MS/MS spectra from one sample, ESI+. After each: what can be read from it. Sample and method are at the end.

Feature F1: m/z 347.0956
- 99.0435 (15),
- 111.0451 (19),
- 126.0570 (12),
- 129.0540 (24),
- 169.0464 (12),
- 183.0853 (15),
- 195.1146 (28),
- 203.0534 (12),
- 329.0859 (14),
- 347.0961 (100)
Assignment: Neutral losses: H2O to 329.0859. Low-mass fragments fit 111.0451 C6H7O2+. No confident formula. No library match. Retention 0.4 min.

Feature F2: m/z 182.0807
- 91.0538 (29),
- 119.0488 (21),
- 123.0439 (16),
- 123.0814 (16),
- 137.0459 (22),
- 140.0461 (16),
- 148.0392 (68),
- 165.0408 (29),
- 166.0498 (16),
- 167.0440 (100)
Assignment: Likely formula C9H11NO3 ([M+H]+, ion C9H12NO3+). This scan alone may not settle the call. Retention 0.5 min.
Annotated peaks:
  91.0538 C7H7+ loss of C2H5NO3
  119.0488 C8H7O+ loss of CH5NO2
  123.0439 C7H7O2+ loss of C2H5NO
  148.0392 C8H6NO2+ loss of CH6O
  166.0498 C8H8NO3+ loss of CH4

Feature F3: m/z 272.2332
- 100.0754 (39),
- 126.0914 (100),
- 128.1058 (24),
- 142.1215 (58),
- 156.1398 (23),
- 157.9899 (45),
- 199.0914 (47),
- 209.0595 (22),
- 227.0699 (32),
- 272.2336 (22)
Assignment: No confident formula. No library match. Retention 1.1 min.

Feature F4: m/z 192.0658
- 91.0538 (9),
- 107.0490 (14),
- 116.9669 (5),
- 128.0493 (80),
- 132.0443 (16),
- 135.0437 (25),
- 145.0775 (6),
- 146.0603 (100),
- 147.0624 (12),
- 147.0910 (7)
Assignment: [M+H]+ of C10H9NO3, probably (2-oxo-2,3-dihydro-1H-indol-3-yl)acetic acid, O=C(O)CC1C(O)=Nc2ccccc21. Retention 3.0 min.
Candidates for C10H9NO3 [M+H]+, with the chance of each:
  (2-oxo-2,3-dihydro-1H-indol-3-yl)acetic acid, O=C(O)CC1C(O)=Nc2ccccc21 (0.85)
  something else (0.15)
Annotated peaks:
  91.0538 C7H7+ benzyl/tropylium
  107.0490 C7H7O+ loss of C3H3NO2
  128.0493 C9H6N+ loss of CH2O2 + H2O
  132.0443 C8H6NO+ from *C1C(O)=Nc2ccccc21
  135.0437 C8H7O2+ loss of C2H3NO
  146.0603 C9H8NO+ loss of CH2O2

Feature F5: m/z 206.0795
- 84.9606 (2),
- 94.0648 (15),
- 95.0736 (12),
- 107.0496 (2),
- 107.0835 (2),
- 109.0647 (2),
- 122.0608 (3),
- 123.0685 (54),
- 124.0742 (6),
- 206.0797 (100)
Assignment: Best ion formula, uncertain: C9H13NNaO3+. This ion alone may not settle the call. Retention 3.1 min.
Annotated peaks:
  94.0648 C6H8N+ loss of C3H5NaO3
  122.0608 C7H8NO+ loss of C2H5NaO2
  206.0797 precursor

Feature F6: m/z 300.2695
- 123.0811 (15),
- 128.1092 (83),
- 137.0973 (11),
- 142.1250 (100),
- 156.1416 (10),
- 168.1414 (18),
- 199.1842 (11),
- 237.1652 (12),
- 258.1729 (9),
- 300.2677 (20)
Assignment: No confident formula. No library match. Retention 3.3 min.

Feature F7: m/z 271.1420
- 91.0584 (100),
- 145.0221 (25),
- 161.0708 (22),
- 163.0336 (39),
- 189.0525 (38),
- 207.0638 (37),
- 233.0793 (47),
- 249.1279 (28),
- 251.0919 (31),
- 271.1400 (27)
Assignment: Ion formula C14H20N2NaO2+; adduct and structure open. This ion alone may not settle the call. Some main peaks are unassigned, so the spectrum may be mixed. Retention 3.8 min.

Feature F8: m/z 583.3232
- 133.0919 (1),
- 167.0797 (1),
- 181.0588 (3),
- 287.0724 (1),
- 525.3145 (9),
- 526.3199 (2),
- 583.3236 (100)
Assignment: Best ion formula, uncertain: C32H48NaO8+. Retention 3.9 min.
Candidates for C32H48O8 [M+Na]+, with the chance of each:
  COC(=O)C12CCC(C)(C(=O)O)CC1C1=CCC3C4(C)CC(O)C(O)C(C)(C(=O)OC)C4CCC3(C)C1(C)CC2 (0.11)
  something else (0.89)

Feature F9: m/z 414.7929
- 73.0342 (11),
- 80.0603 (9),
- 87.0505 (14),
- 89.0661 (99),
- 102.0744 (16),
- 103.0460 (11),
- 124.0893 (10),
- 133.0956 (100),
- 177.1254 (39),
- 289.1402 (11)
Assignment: Low-mass fragments fit 133.0956 C5H13N2O2+. No confident formula. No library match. Retention 4.2 min.

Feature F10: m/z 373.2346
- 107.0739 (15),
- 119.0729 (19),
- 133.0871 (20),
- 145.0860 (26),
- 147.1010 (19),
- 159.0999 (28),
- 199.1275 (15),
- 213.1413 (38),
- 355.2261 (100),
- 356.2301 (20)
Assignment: Best ion formula, uncertain: C21H34NaO4+. Retention 4.8 min.
Annotated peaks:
  145.0860 C7H13O3+
  147.1010 C7H15O3+
  159.0999 C8H15O3+
  355.2261 C21H32NaO3+ loss of H2O

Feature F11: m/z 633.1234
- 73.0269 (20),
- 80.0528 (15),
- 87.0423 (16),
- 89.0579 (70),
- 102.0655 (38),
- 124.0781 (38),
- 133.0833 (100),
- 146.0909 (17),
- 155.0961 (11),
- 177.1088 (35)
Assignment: Low-mass fragments fit 89.0579 C4H9O2+, 87.0423 C4H7O2+, 73.0269 C3H5O2+. Possible markers: 89.0579 (polyethylene glycol unit). No confident formula. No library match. Retention 4.8 min.

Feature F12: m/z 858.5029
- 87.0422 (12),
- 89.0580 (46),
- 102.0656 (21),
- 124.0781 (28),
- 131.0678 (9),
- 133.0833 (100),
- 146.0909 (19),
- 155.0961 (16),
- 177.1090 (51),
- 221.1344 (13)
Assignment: Low-mass fragments fit 89.0580 C4H9O2+, 87.0422 C4H7O2+. Possible markers: 89.0580 (polyethylene glycol unit). No confident formula. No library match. Retention 4.9 min.

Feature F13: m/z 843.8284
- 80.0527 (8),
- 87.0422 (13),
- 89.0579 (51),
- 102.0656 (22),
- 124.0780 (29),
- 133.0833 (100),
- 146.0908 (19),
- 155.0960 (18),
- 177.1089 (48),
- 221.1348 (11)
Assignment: Low-mass fragments fit 89.0579 C4H9O2+, 87.0422 C4H7O2+. Possible markers: 89.0579 (polyethylene glycol unit). No confident formula. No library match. Retention 4.9 min.

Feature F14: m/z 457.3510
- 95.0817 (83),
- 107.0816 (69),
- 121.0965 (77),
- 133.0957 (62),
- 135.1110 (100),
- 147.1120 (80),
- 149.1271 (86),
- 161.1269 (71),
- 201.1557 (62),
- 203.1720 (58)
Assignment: Low-mass fragments fit 135.1110 C5H15N2O2+, 133.0957 C5H13N2O2+. No confident formula. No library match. Retention 5.2 min.

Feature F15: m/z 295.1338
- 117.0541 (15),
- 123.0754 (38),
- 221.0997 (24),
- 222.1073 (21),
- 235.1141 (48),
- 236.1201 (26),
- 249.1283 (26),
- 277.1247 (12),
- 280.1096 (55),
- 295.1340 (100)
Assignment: Neutral losses: CH2O2 to 249.1283, C2H4O2 to 235.1141. Low-mass fragments fit 117.0541 C5H9O3+. No confident formula. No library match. Retention 5.2 min.

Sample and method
Source: Homo sapiens
Instrument: maXis
Preparation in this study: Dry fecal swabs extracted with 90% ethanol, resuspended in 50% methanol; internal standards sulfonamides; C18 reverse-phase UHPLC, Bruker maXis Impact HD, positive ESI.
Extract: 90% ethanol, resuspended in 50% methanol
Material: feces (swab extract)
Method: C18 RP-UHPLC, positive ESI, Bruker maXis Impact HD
Study: feeding study
Repository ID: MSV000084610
